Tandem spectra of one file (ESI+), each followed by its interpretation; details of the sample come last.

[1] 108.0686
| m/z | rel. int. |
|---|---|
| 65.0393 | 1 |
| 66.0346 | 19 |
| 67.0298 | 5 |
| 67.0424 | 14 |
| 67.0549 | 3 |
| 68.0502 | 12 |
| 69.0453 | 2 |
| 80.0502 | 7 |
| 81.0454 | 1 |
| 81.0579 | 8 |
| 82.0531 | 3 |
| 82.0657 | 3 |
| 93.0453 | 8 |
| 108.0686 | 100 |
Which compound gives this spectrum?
Precursor loses HCN to 81.0579. Low-mass fragments fit 93.0453 C5H5N2+, 69.0453 C3H5N2+. Formula: undetermined. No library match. Observed at 7.2 min.

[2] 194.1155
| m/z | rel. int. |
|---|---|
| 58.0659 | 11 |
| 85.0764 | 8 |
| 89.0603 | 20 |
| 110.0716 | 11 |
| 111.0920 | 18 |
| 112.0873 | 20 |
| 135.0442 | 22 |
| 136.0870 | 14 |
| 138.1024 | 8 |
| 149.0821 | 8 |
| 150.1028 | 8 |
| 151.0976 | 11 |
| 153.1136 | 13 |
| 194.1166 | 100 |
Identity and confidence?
Best ion formula, uncertain: C9H17NNaO2+. Another ion of the same compound would help confirm this. (p = 0.75). Observed at 7.2 min.
Annotated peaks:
58.0659: C3H8N+
194.1166: precursor

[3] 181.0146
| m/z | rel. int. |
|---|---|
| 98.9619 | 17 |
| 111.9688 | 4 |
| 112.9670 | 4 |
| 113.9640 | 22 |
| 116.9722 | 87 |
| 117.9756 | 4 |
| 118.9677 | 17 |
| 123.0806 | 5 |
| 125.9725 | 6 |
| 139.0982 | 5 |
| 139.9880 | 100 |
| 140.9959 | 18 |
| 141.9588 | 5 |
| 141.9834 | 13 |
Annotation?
Likely inorganic or metal-containing ion. (p = 0.80). Observed at 7.3 min.

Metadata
Study organism: Homo sapiens
Instrument: Q Exactive
Study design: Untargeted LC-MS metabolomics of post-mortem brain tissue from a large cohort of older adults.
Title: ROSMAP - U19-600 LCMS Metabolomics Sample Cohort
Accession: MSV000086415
